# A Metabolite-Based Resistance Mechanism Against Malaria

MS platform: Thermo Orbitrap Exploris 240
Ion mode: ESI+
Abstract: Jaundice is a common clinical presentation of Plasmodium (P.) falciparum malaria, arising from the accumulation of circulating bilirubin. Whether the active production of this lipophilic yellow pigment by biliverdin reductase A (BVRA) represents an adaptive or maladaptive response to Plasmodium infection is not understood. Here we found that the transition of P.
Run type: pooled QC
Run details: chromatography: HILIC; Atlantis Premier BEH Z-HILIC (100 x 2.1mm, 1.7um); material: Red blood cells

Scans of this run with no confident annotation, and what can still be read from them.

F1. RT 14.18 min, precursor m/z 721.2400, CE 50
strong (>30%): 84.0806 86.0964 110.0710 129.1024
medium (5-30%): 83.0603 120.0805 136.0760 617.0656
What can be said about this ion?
Candidate ion formulas, none certain: C28H41N4O18+, score 0.34. By mass alone: 136.0760 C8H10NO+, 129.1024 C6H13N2O+, 120.0805 C8H10N+, 110.0710 C5H8N3+, 86.0964 C5H12N+, 84.0806 C5H10N+, 83.0603 C4H7N2+. Commonly read as 120.0805 (phenylalanine immonium), 110.0710 (histidine immonium), 86.0964 (leucine or isoleucine immonium), though other structures fit. The spectrum may be mixed.

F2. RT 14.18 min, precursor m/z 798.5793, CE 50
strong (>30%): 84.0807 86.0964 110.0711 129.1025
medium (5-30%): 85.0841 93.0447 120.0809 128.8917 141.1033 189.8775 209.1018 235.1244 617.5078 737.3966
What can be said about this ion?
By mass alone: 129.1025 C6H13N2O+, 120.0809 C8H10N+, 110.0711 C5H8N3+, 93.0447 C5H5N2+, 86.0964 C5H12N+, 84.0807 C5H10N+. Commonly read as 120.0809 (phenylalanine immonium), 110.0711 (histidine immonium), 86.0964 (leucine or isoleucine immonium), though other structures fit. The spectrum may be mixed.

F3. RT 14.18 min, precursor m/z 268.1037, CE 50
strong (>30%): 136.0618 [C5H6N5+]
medium (5-30%): 92.5186 94.8358 121.0678 228.4212
Annotation?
Tentatively Adenosine, Nc1ncnc2c1ncn2C1OC(CO)C(O)C1O or a related isomer (C10H13N5O4, [M+H]+).
Possible structures for C10H13N5O4 [M+H]+ (probability): Adenosine, Nc1ncnc2c1ncn2C1OC(CO)C(O)C1O: 34%; not listed: 66%

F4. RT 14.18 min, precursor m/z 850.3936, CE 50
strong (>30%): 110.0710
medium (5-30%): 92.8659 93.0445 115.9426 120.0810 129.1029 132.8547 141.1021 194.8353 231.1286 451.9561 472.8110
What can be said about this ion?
By mass alone: 141.1021 C7H13N2O+, 120.0810 C8H10N+, 110.0710 C5H8N3+, 93.0445 C5H5N2+. Commonly read as 120.0810 (phenylalanine immonium), 110.0710 (histidine immonium), though other structures fit.

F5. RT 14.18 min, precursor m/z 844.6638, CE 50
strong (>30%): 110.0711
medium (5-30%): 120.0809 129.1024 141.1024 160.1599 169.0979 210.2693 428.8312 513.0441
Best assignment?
By mass alone: 141.1024 C7H13N2O+, 129.1024 C6H13N2O+, 120.0809 C8H10N+, 110.0711 C5H8N3+. Commonly read as 120.0809 (phenylalanine immonium), 110.0711 (histidine immonium), though other structures fit. The spectrum may be mixed.

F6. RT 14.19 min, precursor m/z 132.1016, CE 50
strong (>30%): 86.0964 [C5H12N+ (loss of CH2O2)]
medium (5-30%): 44.0495 [C2H6N+ (loss of C4H8O2)] 69.0699 [C5H9+ (loss of CH5NO2)]
weak (<5%): 88.0764 [C4H10NO+ (loss of C2H4O)]
Which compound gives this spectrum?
Likely Leucine, CC(C)CC(N)C(=O)O or a close isomer (C6H13NO2, [M+H]+). Class: Carboxylic acids and derivatives.
Possible structures for C6H13NO2 [M+H]+ (probability): Leucine, CC(C)CC(N)C(=O)O: 82%; not listed: 18%

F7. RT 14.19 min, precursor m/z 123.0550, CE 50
strong (>30%): 123.0552 [C6H7N2O+ (precursor)]
medium (5-30%): 80.0495 [C5H6N+ (loss of HNCO)]
weak (<5%): 47.0125 58.9833 70.0121 76.0940 78.0335 [C5H4N+ (loss of CH3NO)] 96.0442 [C5H6NO+ (loss of HCN)]
Annotation?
Tentatively Nicotinamide, NC(=O)c1cccnc1 or a related isomer (C6H6N2O, [M+H]+).
Possible structures for C6H6N2O [M+H]+ (probability): Nicotinamide, NC(=O)c1cccnc1: 46%; not listed: 54%

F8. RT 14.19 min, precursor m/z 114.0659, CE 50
strong (>30%): 44.0494 [C2H6N+ (loss of C2H2N2O)] 114.0664 [C4H8N3O+ (precursor)]
medium (5-30%): 55.0545 58.0653 [C3H8N+ (loss of CN2O)] 72.0808 86.0603 86.0715 [C3H8N3+ (loss of CO)]
Best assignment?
Likely Creatinine, CN1CC(=O)NC1=N (C4H7N3O, [M+H]+). Class: Carboxylic acids and derivatives.
Possible structures for C4H7N3O [M+H]+ (probability): Creatinine, CN1CC(=O)NC1=N: 87%; not listed: 13%

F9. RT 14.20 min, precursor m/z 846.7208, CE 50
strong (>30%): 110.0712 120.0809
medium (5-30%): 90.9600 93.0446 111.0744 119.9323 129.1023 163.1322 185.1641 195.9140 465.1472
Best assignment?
By mass alone: 129.1023 C6H13N2O+, 120.0809 C8H10N+, 110.0712 C5H8N3+, 93.0446 C5H5N2+. Commonly read as 120.0809 (phenylalanine immonium), 110.0712 (histidine immonium), though other structures fit. The spectrum may be mixed.

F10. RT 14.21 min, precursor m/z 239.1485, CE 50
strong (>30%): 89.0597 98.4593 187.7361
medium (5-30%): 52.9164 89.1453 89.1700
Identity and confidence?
Ion formula C10H23O6+; adduct and structure open. This scan alone may not settle the call. Much of the strong signal is not assigned to this ion.

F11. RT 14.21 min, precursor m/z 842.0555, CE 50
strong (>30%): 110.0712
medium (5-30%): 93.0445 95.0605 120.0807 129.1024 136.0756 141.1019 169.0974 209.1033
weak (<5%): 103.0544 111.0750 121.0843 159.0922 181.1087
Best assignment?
By mass alone: 169.0974 C8H13N2O2+, 141.1019 C7H13N2O+, 136.0756 C8H10NO+, 129.1024 C6H13N2O+, 120.0807 C8H10N+, 110.0712 C5H8N3+, 95.0605 C5H7N2+, 93.0445 C5H5N2+. Commonly read as 120.0807 (phenylalanine immonium), 110.0712 (histidine immonium), though other structures fit. The spectrum may be mixed.

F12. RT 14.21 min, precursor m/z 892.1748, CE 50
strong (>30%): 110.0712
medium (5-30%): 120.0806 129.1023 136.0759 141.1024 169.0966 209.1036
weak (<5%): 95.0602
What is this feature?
By mass alone: 169.0966 C8H13N2O2+, 141.1024 C7H13N2O+, 136.0759 C8H10NO+, 129.1023 C6H13N2O+, 120.0806 C8H10N+, 110.0712 C5H8N3+. Commonly read as 120.0806 (phenylalanine immonium), 110.0712 (histidine immonium), though other structures fit.

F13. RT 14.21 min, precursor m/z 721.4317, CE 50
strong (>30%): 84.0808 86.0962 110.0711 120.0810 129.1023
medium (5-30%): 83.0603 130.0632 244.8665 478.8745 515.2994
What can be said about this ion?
Candidate ion formulas, none certain: C32H61N6O12+, score 0.10. By mass alone: 129.1023 C6H13N2O+, 120.0810 C8H10N+, 110.0711 C5H8N3+, 86.0962 C5H12N+, 84.0808 C5H10N+, 83.0603 C4H7N2+. Commonly read as 120.0810 (phenylalanine immonium), 110.0711 (histidine immonium), 86.0962 (leucine or isoleucine immonium), though other structures fit. The spectrum may be mixed.

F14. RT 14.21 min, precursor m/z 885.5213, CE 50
strong (>30%): 110.0712 [C5H8N3+] 120.0810 [C8H10N+] 129.1024 [C6H13N2O+]
medium (5-30%): 93.0447 [C5H5N2+] 163.9457 251.1491
Identity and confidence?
Tentative composition C48H69N8O8+. Another ion of the same compound would help confirm this.

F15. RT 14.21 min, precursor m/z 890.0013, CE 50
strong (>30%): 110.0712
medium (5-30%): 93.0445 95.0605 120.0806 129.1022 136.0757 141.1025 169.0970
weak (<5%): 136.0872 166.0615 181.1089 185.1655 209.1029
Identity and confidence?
By mass alone: 169.0970 C8H13N2O2+, 141.1025 C7H13N2O+, 136.0757 C8H10NO+, 129.1022 C6H13N2O+, 120.0806 C8H10N+, 110.0712 C5H8N3+, 95.0605 C5H7N2+, 93.0445 C5H5N2+. Commonly read as 120.0806 (phenylalanine immonium), 110.0712 (histidine immonium), though other structures fit. The spectrum may be mixed.

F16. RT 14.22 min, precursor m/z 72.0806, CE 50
strong (>30%): 72.0808 [C4H10N+ (precursor)]
medium (5-30%): 44.0495 [C2H6N+ (loss of C2H4)] 45.0205 55.0542 [C4H7+ (loss of NH3)] 57.7413 60.9296
What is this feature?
Ion C4H10N+, likely [M+H]+ of C4H9N; structure open.
Possible structures for C4H9N [M+H]+ (probability): Pyrrolidine, C1CCNC1: 18%; not listed: 82%

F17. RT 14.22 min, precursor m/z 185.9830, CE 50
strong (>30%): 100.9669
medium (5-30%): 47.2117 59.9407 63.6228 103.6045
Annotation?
Reads as inorganic or metal-containing ion. This scan alone may not settle the call.

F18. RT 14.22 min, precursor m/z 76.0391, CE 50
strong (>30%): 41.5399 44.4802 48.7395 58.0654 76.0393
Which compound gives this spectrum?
Tentative composition C2H6NO2+. This scan alone may not settle the call. Much of the strong signal is not assigned to this ion.

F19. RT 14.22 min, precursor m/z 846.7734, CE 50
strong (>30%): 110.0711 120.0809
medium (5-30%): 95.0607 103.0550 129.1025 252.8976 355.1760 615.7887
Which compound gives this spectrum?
By mass alone: 129.1025 C6H13N2O+, 120.0809 C8H10N+, 110.0711 C5H8N3+, 95.0607 C5H7N2+. Commonly read as 120.0809 (phenylalanine immonium), 110.0711 (histidine immonium), though other structures fit. The spectrum may be mixed.
